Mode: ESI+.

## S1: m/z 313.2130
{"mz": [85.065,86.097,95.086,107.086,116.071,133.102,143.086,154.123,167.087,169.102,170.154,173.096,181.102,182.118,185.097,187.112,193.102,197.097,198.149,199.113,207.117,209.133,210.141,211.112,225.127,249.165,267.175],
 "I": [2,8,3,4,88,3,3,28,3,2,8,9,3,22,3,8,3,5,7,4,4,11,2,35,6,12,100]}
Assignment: Ion C16H29N2O4+, likely [M+H]+ of C16H28N2O4; structure open. Much of the strong signal is not assigned to this ion. Retention 3.1 min.

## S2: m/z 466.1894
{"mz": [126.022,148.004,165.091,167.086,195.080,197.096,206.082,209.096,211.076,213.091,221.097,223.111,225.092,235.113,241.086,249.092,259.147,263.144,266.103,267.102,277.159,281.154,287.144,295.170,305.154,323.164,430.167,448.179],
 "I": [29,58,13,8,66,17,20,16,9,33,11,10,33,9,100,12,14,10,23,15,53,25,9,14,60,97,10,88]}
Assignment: Ion formula probably C23H32NO7S+. This scan alone may not settle the call. Estimated probability 0.76. Retention 3.2 min.
Fragment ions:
  126.022 C2H8NO3S+
  165.091 C10H13O2+
  167.086 C13H11+
  195.080 C14H11O+
  197.096 C14H13O+
  206.082 C11H12NO3+
  209.096 C15H13O+
  211.076 C14H11O2+
  213.091 C14H13O2+
  221.097 C16H13O+
  223.111 C16H15O+
  225.092 C15H13O2+
  235.113 C17H15O+
  241.086 C15H13O3+
  249.092 C17H13O2+
  263.144 C19H19O+
  266.103 C13H16NO5+
  267.102 C17H15O3+
  277.159 C20H21O+
  281.154 C19H21O2+
  287.144 C21H19O+
  295.170 C20H23O2+
  305.154 C21H21O2+
  323.164 C21H23O3+
  430.167 C23H28NO5S+
  448.179 C23H30NO6S+

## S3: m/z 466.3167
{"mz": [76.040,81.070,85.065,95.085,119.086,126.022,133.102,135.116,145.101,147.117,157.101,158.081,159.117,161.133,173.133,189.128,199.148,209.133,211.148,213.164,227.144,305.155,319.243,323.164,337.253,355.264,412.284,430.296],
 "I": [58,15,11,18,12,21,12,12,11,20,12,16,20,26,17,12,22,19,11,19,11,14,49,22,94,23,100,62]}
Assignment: Tentatively glycohyocholic acid, CC(CCC(=O)NCC(=O)O)C1CCC2C3C(O)C(O)C4CC(O)CCC4(C)C3CCC12C (C26H43NO6, [M+H]+). Estimated probability 0.67. Retention 3.2 min.
Candidates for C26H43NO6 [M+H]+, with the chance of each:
  glycohyocholic acid, CC(CCC(=O)NCC(=O)O)C1CCC2C3C(O)C(O)C4CC(O)CCC4(C)C3CCC12C (67%)
  other (33%)
Fragment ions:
  76.040 C2H6NO2+
  81.070 C6H9+
  85.065 C5H9O+
  95.085 C7H11+
  119.086 C9H11+
  133.102 C10H13+
  135.116 C10H15+
  145.101 C11H13+
  147.117 C11H15+
  157.101 C12H13+
  158.081 C7H12NO3+
  159.117 C12H15+
  161.133 C12H17+
  173.133 C13H17+
  189.128 C13H17O+
  199.148 C15H19+
  209.133 C16H17+
  211.148 C16H19+
  213.164 C16H21+
  227.144 C16H19O+
  319.243 C24H31+
  337.253 C24H33O+
  355.264 C24H35O2+
  412.284 C26H38NO3+
  430.296 C26H40NO4+

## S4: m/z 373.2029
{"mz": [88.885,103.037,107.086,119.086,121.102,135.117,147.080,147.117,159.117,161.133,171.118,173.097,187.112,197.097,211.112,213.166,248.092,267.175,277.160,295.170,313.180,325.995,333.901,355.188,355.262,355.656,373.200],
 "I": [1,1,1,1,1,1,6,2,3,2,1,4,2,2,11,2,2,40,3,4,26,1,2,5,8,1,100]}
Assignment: Fragments with one fitting formula: 159.117 C12H15+. Formula candidates: C22H29O5+ 0.19. Retention 3.2 min.

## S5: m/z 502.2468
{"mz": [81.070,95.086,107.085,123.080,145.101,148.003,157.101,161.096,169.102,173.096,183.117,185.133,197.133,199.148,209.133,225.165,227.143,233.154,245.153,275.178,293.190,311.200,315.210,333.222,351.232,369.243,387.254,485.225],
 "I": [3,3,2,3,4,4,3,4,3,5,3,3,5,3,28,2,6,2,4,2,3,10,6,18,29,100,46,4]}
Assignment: Ion C24H40NO8S+, likely [M+NH4]+ of C24H36O8S; structure open. Retention 3.3 min.

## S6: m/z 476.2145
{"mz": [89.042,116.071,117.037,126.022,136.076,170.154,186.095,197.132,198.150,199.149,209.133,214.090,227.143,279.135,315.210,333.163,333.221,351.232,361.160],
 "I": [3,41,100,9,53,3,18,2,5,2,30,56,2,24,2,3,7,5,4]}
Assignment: Fragments with one fitting formula: 136.076 C8H10NO+, 116.071 C5H10NO2+. Often a marker: 136.076 (tyrosine immonium); isomers are possible. Retention 3.4 min.

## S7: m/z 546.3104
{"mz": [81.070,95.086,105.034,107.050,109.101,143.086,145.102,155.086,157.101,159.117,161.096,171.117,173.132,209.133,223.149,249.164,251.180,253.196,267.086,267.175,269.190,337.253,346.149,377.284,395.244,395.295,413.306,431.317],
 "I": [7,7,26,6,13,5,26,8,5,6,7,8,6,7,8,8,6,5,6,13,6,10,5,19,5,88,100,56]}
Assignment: Ion formula probably C27H48NO8S+. Retention 3.4 min.

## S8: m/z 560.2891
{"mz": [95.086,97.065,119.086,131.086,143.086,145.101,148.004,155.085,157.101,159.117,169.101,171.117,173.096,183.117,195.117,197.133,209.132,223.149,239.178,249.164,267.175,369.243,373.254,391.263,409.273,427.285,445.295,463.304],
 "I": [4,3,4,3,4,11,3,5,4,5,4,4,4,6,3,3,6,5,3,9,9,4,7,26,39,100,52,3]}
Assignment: Ion formula probably C27H46NO9S+. Retention 3.4 min.

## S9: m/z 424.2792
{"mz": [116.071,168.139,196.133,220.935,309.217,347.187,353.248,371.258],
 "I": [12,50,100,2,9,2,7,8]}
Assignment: Ion formula probably C22H38N3O5+. Estimated probability 0.50. Retention 3.6 min.
Fragment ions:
  116.071 C5H10NO2+
  168.139 C10H18NO+
  196.133 C11H18NO2+
  309.217 C17H29N2O3+

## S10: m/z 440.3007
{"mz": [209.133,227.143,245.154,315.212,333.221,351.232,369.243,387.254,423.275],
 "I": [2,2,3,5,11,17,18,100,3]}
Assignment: Ion C24H42NO6+, likely [M+NH4]+ of C24H38O6; structure open. Likely class: Steroids and steroid derivatives. Estimated probability 0.88. Retention 3.8 min.
Candidates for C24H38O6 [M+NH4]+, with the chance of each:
  CC(CCC(=O)O)C1CCC2C3C(=O)C(O)C4CC(O)CCC4(C)C3CC(O)C12C (15%)
  CC(CCC(=O)O)C1CCC2C3C(O)CC4CC(O)CCC4(C)C3C(=O)C(O)C12C (11%)
  CC(CCC(=O)O)C1CCC2C3C(O)CC4CC(=O)C(O)CC4(C)C3CC(O)C12C (5%)
  other (69%)
Fragment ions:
  351.232 C24H31O2+
  369.243 C24H33O3+
  387.254 C24H35O4+

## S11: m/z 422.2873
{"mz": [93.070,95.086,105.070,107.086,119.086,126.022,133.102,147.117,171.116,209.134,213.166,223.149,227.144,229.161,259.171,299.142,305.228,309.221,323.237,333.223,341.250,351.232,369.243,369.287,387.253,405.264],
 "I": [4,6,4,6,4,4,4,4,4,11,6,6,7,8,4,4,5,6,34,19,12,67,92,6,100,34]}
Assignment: Fragments with one fitting formula: 107.086 C8H11+, 95.086 C7H11+. Retention 3.8 min.

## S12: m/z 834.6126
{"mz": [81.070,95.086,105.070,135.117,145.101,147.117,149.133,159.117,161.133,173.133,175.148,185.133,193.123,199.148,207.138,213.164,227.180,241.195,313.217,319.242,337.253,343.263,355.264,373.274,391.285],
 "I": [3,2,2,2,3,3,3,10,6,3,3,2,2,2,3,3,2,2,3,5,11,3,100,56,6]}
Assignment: Tentatively Muricholic acid, CC(CCC(=O)O)C1CCC2C3C(O)C(O)C4CC(O)CCC4(C)C3CCC12C (C24H40O5, [2M+NH4]+). Likely class: Steroids and steroid derivatives. This ion alone may not settle the call. Estimated probability 0.59. Retention 3.8 min.
Fragment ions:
  159.117 C12H15+
  161.133 C12H17+
  319.242 C24H31+
  337.253 C24H33O+
  355.264 C24H35O2+
  373.274 C24H37O3+
  391.285 C24H39O4+

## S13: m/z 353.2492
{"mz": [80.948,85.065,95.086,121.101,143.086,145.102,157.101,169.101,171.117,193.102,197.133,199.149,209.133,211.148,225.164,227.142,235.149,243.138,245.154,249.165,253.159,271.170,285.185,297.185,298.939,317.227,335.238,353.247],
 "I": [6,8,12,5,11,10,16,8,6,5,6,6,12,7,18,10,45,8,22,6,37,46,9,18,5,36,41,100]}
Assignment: Ion formula probably C24H33O2+. Estimated probability 0.80. Retention 4.0 min.
Fragment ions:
  85.065 C5H9O+
  95.086 C7H11+
  121.101 C9H13+
  143.086 C11H11+
  145.102 C11H13+
  157.101 C12H13+
  169.101 C13H13+
  171.117 C13H15+
  193.102 C15H13+
  197.133 C15H17+
  199.149 C15H19+
  209.133 C16H17+
  211.148 C16H19+
  225.164 C17H21+
  235.149 C18H19+
  243.138 C16H19O2+
  245.154 C16H21O2+
  249.165 C19H21+
  253.159 C18H21O+
  271.170 C18H23O2+
  285.185 C19H25O2+
  297.185 C20H25O2+
  317.227 C24H29+
  335.238 C24H31O+
  353.247 C24H33O2+ (precursor)

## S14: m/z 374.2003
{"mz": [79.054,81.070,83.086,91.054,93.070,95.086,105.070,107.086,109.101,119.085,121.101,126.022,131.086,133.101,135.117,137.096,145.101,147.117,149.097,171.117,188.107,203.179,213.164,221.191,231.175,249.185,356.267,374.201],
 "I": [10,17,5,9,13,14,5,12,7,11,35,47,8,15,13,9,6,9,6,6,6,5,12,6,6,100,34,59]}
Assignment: Formula candidates: C18H32NO5S+ 0.87. The first would be C18H31NO5S as [M+H]+. Under C18H32NO5S+: fragments: 249.185 C16H25O2+, 231.175 C16H23O+, 221.191 C15H25O+, 213.164 C16H21+, 203.179 C15H23+, 188.107 C12H14NO+, 171.117 C13H15+, 149.097 C10H13O+, 147.117 C11H15+, 145.101 C11H13+, 137.096 C9H13O+, 135.117 C10H15+, 133.101 C10H13+, 131.086 C10H11+, 126.022 C2H8NO3S+, 121.101 C9H13+, 119.085 C9H11+, 109.101 C8H13+, 107.086 C8H11+, 105.070 C8H9+, 95.086 C7H11+, 93.070 C7H9+, 91.054 C7H7+, 83.086 C6H11+, 81.070 C6H9+, 79.054 C6H7+. Retention 4.1 min.

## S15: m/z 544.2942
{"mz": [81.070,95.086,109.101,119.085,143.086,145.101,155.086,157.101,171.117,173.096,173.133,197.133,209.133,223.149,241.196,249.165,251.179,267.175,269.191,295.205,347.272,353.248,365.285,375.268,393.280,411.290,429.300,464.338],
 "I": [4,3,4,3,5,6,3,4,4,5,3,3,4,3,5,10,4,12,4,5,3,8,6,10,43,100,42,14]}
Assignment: Ion formula probably C27H46NO8S+. Retention 4.3 min.

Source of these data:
Sample origin: Mus musculus
Mass spectrometer: Q Exactive
Study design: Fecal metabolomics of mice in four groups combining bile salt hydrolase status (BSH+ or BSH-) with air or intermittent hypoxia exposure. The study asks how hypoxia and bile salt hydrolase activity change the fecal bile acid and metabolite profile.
Material: feces
Dataset: IHCair BSH mouse fecal QE
